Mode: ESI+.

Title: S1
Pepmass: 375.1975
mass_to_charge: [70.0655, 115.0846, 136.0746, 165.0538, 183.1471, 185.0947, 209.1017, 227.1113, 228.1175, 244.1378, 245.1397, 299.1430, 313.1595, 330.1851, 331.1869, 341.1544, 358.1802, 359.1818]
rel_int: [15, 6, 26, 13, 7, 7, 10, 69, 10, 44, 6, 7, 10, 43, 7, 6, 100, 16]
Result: Low-mass fragments fit 115.0846 C5H11N2O+, 70.0655 C4H8N+. No confident formula. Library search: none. Elutes at 2.9 min.

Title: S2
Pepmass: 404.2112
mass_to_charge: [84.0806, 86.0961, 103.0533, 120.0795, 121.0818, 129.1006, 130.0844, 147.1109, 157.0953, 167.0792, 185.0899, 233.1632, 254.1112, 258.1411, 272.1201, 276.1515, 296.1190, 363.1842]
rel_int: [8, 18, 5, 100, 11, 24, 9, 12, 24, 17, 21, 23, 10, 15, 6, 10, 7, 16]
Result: Low-mass fragments fit 147.1109 C6H15N2O2+, 86.0961 C5H12N+, 84.0806 C5H10N+. No confident formula. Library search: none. Elutes at 2.9 min.

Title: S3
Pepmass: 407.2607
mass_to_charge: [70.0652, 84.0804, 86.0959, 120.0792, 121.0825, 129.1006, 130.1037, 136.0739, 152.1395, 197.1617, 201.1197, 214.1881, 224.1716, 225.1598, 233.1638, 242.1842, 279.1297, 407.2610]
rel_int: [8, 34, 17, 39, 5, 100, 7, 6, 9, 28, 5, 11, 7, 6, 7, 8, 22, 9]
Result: C21H35N4O4+; most likely C21H34N4O4 as [M+H]+. No structure assigned. Class: Polypeptides. Confidence 0.95. Elutes at 2.9 min.
Assigned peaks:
  70.0652 = C4H8N+
  84.0804 = C5H10N+
  86.0959 = C5H12N+
  225.1598 = C12H21N2O2+
  233.1638 = C14H21N2O+
  242.1842 = C12H24N3O2+
  407.2610 = C21H35N4O4+ precursor
Structure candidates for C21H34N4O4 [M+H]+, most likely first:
  Lys-Leu-Phe, CC(C)CC(NC(=O)C(N)CCCCN)C(=O)NC(Cc1ccccc1)C(=O)O, p=0.17
  Lys-Ile-Phe, CCC(C)C(NC(=O)C(N)CCCCN)C(=O)NC(Cc1ccccc1)C(=O)O, p=0.12
  Leu-Lys-Phe, CC(C)CC(N)C(=O)NC(CCCCN)C(=O)NC(Cc1ccccc1)C(=O)O, p=0.05
  other, p=0.66

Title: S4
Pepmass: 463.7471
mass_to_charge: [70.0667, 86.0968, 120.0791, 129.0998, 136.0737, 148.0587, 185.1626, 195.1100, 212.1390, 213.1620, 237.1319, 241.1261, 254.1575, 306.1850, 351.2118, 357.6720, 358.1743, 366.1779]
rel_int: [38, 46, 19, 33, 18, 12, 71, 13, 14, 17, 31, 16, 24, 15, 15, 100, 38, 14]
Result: Low-mass fragments fit 86.0968 C5H12N+, 70.0667 C4H8N+. No confident formula. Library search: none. Elutes at 2.8 min.

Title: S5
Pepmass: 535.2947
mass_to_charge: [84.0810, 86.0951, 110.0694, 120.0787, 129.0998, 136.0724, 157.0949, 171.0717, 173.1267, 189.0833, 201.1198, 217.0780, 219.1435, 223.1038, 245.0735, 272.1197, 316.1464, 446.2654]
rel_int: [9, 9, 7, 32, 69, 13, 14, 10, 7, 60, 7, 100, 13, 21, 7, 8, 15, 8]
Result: Low-mass fragments fit 86.0951 C5H12N+, 84.0810 C5H10N+. No confident formula. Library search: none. Elutes at 3.2 min.

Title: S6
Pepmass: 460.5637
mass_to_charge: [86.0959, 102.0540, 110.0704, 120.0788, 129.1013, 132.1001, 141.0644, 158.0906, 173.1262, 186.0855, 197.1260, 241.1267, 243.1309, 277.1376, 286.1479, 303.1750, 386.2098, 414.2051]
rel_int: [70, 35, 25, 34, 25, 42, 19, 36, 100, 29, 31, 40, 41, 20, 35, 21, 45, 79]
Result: Low-mass fragments fit 102.0540 C4H8NO2+, 86.0959 C5H12N+. No confident formula. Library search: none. Elutes at 3.4 min.

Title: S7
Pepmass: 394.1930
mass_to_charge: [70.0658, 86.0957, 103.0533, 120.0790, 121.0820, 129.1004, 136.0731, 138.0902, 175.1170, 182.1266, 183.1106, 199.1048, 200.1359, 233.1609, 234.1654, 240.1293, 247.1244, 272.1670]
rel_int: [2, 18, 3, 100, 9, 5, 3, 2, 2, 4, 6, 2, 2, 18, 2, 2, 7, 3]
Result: C19H28N3O6+; most likely C19H27N3O6 as [M+H]+. No structure assigned. Confidence 0.95. Elutes at 3.1 min.
Assigned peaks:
  86.0957 = C5H12N+
  182.1266 = C9H16N3O+
  183.1106 = C9H15N2O2+
  247.1244 = C17H15N2+
Structure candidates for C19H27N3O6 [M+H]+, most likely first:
  Leu-Phe-Asp, CC(C)CC(N)C(=O)NC(Cc1ccccc1)C(=O)NC(CC(=O)O)C(=O)O, p=0.18
  Ile-Phe-Asp, CCC(C)C(N)C(=O)NC(Cc1ccccc1)C(=O)NC(CC(=O)O)C(=O)O, p=0.05
  other, p=0.77

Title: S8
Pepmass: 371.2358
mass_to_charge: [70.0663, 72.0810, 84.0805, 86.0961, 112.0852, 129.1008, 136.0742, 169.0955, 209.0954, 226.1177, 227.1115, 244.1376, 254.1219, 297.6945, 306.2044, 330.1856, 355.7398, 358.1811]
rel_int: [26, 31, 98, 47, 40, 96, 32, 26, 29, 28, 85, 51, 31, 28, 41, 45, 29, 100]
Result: Low-mass fragments fit 86.0961 C5H12N+, 84.0805 C5H10N+, 72.0810 C4H10N+, 70.0663 C4H8N+. No confident formula. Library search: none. Elutes at 2.9 min.

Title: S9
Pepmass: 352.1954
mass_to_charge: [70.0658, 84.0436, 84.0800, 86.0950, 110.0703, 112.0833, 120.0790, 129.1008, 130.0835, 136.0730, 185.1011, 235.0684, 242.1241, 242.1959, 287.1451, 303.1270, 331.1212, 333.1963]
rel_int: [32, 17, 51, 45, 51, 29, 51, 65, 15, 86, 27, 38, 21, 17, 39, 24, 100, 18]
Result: Low-mass fragments fit 86.0950 C5H12N+, 84.0800 C5H10N+, 70.0658 C4H8N+. No confident formula. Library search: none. Elutes at 3.3 min.

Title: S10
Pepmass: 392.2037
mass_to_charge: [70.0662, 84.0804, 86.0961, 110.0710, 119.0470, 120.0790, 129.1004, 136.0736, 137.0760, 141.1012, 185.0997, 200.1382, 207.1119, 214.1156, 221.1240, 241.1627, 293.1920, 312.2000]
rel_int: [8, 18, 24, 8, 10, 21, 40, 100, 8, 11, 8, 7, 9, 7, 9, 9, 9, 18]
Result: Low-mass fragments fit 86.0961 C5H12N+, 84.0804 C5H10N+, 70.0662 C4H8N+. No confident formula. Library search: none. Elutes at 3.0 min.

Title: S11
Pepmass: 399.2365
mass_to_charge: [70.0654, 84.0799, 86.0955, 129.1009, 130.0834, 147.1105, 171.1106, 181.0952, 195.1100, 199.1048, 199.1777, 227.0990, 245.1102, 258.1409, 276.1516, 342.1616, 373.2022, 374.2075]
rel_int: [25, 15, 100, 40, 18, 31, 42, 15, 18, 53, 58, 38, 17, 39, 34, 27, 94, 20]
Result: Low-mass fragments fit 86.0955 C5H12N+, 84.0799 C5H10N+, 70.0654 C4H8N+. No confident formula. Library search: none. Elutes at 3.0 min.

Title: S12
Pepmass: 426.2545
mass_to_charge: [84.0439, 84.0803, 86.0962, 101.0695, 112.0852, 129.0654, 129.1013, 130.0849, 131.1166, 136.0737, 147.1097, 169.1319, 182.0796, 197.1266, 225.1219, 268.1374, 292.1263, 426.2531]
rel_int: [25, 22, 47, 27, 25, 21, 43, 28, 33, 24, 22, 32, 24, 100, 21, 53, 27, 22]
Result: Low-mass fragments fit 101.0695 C4H9N2O+, 86.0962 C5H12N+, 84.0803 C5H10N+. No confident formula. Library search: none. Elutes at 2.9 min.

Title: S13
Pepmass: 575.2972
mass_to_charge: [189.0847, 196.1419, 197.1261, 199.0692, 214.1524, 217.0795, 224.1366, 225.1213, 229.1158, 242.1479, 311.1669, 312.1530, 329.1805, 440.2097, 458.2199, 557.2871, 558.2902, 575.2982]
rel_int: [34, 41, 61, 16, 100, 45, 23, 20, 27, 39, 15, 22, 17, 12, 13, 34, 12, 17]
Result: Precursor loses H2O to 557.2871. No confident formula. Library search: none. Elutes at 2.9 min.

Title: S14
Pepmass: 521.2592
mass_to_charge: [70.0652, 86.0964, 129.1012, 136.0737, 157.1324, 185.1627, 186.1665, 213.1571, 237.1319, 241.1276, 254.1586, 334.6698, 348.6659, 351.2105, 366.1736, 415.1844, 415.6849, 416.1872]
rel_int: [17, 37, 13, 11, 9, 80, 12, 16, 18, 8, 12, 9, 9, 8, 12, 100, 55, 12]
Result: C25H37N4O8+; most likely C25H36N4O8 as [M+H]+. No structure assigned. A better scan would help confirm this. Confidence 0.91. Elutes at 2.9 min.
Assigned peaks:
  70.0652 = C4H8N+
  86.0964 = C5H12N+
  157.1324 = C8H17N2O+
  185.1627 = C10H21N2O+
  213.1571 = C11H21N2O2+
  254.1586 = C10H24NO6+
  351.2105 = C15H31N2O7+
Structure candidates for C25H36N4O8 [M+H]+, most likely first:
  CCC(C)C(NC(=O)C1CCCN1)C(=O)NC(Cc1ccc(O)cc1)C(=O)NC(CCC(=O)O)C(=O)O (in silico), p=0.14
  CC(C)CC(NC(=O)C1CCCN1)C(=O)NC(Cc1ccc(O)cc1)C(=O)NC(CCC(=O)O)C(=O)O (in silico), p=0.08
  other, p=0.78

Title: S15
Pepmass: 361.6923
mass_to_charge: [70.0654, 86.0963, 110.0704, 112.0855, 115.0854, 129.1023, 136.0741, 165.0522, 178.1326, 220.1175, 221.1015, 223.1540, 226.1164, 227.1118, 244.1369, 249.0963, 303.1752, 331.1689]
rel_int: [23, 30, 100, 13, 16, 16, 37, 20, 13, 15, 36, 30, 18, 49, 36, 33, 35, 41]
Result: Low-mass fragments fit 115.0854 C5H11N2O+, 86.0963 C5H12N+, 70.0654 C4H8N+. No confident formula. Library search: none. Elutes at 2.8 min.

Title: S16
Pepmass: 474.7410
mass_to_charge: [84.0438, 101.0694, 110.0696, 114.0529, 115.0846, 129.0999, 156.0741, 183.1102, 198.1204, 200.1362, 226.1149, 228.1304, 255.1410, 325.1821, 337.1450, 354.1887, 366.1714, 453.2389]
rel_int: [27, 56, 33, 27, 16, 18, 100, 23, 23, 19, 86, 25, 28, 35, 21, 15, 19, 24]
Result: Low-mass fragments fit 115.0846 C5H11N2O+, 101.0694 C4H9N2O+. No confident formula. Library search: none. Elutes at 3.1 min.

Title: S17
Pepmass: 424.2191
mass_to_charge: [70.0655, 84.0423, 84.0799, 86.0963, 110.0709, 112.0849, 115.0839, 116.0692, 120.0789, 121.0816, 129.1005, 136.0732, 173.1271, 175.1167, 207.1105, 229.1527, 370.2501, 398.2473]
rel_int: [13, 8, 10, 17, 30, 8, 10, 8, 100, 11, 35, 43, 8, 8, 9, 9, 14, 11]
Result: Low-mass fragments fit 116.0692 C5H10NO2+, 86.0963 C5H12N+, 84.0799 C5H10N+, 70.0655 C4H8N+. No confident formula. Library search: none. Elutes at 3.3 min.

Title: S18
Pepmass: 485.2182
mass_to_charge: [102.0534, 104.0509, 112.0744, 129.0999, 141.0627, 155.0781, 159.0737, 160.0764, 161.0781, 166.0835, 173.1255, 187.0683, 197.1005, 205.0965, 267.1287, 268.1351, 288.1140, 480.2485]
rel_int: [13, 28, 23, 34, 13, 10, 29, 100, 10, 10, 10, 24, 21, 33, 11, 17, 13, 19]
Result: Low-mass fragments fit 102.0534 C4H8NO2+. No confident formula. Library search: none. Elutes at 3.1 min.

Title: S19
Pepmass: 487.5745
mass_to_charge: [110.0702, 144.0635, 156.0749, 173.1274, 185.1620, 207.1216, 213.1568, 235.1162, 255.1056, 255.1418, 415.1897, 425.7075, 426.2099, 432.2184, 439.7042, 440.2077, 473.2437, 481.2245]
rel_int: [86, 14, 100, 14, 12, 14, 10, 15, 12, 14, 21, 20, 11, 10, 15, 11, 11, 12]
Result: No confident formula. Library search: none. Elutes at 2.9 min.

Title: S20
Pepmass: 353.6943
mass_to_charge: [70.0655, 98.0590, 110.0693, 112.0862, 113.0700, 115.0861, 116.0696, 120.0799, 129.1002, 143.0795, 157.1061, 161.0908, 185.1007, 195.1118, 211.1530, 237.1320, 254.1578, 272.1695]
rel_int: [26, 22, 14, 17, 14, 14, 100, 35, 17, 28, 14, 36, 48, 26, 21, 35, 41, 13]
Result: Low-mass fragments fit 116.0696 C5H10NO2+, 115.0861 C5H11N2O+, 70.0655 C4H8N+. No confident formula. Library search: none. Elutes at 3.4 min.

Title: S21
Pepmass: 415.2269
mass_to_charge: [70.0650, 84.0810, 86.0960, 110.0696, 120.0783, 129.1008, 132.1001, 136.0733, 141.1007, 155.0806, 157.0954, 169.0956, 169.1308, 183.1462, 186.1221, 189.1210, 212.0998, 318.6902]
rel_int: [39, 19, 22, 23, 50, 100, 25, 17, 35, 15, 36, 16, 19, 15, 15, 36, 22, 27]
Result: Low-mass fragments fit 86.0960 C5H12N+, 84.0810 C5H10N+, 70.0650 C4H8N+. No confident formula. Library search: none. Elutes at 3.3 min.

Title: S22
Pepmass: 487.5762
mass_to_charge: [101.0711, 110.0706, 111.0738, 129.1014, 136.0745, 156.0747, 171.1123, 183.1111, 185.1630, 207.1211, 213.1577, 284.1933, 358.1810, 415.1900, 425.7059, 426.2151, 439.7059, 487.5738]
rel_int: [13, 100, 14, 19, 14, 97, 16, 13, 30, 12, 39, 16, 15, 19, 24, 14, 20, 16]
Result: Low-mass fragments fit 101.0711 C4H9N2O+. No confident formula. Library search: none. Elutes at 2.8 min.

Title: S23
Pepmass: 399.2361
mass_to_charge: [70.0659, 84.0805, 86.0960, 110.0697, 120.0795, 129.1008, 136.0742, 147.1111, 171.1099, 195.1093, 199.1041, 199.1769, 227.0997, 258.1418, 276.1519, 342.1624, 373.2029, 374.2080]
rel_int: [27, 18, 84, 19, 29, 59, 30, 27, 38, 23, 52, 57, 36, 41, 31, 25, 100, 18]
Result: Low-mass fragments fit 147.1111 C6H15N2O2+, 86.0960 C5H12N+, 84.0805 C5H10N+, 70.0659 C4H8N+. No confident formula. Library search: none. Elutes at 3.0 min.

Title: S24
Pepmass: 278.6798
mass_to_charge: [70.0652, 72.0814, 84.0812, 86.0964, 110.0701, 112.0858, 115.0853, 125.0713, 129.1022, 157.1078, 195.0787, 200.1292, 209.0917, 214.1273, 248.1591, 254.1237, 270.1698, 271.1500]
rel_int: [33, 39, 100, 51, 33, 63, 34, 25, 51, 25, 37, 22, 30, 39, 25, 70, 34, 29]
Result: Low-mass fragments fit 72.0814 C4H10N+, 70.0652 C4H8N+. No confident formula. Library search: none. Elutes at 2.9 min.

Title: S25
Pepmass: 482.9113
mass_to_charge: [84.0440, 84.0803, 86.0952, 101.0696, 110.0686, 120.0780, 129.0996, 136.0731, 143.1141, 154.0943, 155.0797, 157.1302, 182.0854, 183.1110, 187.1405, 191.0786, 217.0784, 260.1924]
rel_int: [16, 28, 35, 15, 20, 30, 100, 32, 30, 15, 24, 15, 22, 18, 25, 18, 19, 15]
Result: Low-mass fragments fit 101.0696 C4H9N2O+, 86.0952 C5H12N+, 84.0803 C5H10N+. No confident formula. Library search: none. Elutes at 3.2 min.

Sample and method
Source given for the study: food metagenome
Acquired on: maXis
Extract: ethanol
Method: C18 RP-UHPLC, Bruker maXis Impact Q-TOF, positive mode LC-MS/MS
Material: food and beverage
Project: Global Foodomics dataset 3500
